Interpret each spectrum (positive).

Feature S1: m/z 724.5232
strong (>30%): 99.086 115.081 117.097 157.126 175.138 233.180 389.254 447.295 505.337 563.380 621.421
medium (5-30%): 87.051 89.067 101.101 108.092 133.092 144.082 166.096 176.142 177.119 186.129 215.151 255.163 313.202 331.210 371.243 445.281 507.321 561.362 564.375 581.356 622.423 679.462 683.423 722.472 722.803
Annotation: Losses from the precursor: C2H7N to 679.462. Low-mass fragments fit 144.082 C10H10N+. Elutes at 9.3 min.

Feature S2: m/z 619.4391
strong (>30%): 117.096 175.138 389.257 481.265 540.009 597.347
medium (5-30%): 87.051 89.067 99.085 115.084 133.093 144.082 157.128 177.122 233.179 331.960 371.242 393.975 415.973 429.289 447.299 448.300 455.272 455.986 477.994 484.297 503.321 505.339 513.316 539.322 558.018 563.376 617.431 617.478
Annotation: Losses from the precursor: C4H8 to 563.376. Low-mass fragments fit 144.082 C10H10N+. Elutes at 8.7 min.

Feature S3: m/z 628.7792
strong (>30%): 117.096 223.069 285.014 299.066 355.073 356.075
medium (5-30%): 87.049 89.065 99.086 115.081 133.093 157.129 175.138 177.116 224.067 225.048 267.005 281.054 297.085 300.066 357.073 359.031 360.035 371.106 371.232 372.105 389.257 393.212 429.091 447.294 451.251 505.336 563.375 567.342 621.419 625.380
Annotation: Reads as siloxane background ion. Elutes at 9.1 min.

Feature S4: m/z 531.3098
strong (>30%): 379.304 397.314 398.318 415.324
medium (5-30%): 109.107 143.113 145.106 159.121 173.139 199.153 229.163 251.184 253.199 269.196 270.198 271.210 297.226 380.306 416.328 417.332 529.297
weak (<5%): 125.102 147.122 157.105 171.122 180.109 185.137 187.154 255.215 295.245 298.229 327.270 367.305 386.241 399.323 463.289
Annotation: Ion formula probably C27H48O8P+. A better scan would help confirm this. Much of the strong signal is not assigned to this ion. Elutes at 4.8 min.

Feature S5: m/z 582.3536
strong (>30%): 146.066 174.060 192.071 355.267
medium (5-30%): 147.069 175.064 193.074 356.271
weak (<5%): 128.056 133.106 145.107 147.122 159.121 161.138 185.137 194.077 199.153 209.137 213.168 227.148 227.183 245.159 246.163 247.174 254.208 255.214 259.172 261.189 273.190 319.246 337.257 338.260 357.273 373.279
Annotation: Ion formula probably C30H50N3O6S+. The selected precursor is its M+2 isotope peak. Elutes at 6.3 min.

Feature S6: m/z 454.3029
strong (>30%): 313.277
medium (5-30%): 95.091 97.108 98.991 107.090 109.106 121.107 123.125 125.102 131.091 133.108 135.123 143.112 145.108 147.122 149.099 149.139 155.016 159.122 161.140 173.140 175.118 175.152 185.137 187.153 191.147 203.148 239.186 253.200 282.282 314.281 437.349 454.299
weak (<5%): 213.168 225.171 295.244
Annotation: Low-mass fragments fit 161.140 C6H17N4O+, 145.108 C5H13N4O+. Elutes at 6.6 min.

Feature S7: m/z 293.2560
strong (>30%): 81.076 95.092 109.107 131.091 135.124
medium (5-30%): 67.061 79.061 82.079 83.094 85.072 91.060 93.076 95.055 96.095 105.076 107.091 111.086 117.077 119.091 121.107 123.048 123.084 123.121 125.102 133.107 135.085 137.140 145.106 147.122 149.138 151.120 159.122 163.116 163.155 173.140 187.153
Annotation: Low-mass fragments fit 163.155 C6H19N4O+. Elutes at 6.0 min.

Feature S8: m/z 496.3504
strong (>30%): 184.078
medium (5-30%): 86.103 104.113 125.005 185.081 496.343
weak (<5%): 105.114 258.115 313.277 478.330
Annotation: Candidate ion formulas, none certain: C28H50NO4S+ 0.12. Elutes at 6.7 min.

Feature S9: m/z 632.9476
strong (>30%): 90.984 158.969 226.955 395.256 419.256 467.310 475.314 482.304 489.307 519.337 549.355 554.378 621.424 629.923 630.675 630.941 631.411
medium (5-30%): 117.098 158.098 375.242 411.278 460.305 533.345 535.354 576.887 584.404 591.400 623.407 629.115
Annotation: Losses from the precursor: C4H8 to 576.887. Low-mass fragments fit 158.098 C11H12N+. Elutes at 11.9 min.

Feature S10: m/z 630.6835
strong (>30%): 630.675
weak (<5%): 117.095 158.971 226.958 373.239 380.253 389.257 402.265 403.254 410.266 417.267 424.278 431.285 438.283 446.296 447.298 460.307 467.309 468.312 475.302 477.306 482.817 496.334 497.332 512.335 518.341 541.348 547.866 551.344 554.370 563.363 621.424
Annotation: Reads as inorganic or metal-containing ion. A better scan would help confirm this. Elutes at 11.6 min.

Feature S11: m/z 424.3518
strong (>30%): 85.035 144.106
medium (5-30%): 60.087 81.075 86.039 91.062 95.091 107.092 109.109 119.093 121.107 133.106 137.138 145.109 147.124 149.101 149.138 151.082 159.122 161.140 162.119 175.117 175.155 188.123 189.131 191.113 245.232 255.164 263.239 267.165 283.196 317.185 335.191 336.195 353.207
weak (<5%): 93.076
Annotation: Low-mass fragments fit 161.140 C6H17N4O+, 147.124 C5H15N4O+. Elutes at 6.7 min.

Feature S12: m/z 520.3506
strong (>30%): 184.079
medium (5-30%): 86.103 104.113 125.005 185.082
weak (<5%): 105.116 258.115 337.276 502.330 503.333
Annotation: Candidate ion formulas, none certain: C26H50NO9+ 0.28. Elutes at 6.5 min.

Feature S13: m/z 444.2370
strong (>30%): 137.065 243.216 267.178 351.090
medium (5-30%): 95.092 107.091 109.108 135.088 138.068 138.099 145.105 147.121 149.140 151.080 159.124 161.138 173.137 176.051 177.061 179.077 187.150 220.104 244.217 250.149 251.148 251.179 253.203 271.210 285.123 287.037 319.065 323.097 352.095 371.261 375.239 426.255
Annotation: Low-mass fragments fit 159.124 C6H15N4O+, 149.140 C5H17N4O+. Elutes at 4.7 min.

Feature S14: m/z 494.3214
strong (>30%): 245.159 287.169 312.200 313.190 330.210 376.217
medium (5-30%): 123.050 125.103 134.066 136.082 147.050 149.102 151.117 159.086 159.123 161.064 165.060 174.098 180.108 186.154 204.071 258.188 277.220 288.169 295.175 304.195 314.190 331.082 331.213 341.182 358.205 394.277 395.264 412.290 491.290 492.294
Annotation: No confident match or formula. Elutes at 4.8 min.

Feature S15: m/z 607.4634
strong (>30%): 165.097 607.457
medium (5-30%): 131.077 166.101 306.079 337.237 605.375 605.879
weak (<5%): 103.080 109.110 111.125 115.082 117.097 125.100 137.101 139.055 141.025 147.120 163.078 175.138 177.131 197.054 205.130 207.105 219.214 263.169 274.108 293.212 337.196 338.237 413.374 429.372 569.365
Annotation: Ion formula probably C34H64NaO7+. A better scan would help confirm this. Elutes at 7.5 min.

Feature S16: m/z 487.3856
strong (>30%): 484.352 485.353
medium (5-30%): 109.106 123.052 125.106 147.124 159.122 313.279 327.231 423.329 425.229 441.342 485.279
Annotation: Losses from the precursor: C2H6O to 441.342. Low-mass fragments fit 147.124 C5H15N4O+. Elutes at 6.7 min.

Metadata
Organism: Mus musculus
MS platform: impact
Time: day 35 post-infection
Infection phase: post
Health: healthy
Method: LC-MS C18 positive ESI, maXis Impact
Latitude and longitude as deposited: 32.84 N, 117.26 W
Material: feces
Treatment: uninfected control
Extract: 50% methanol
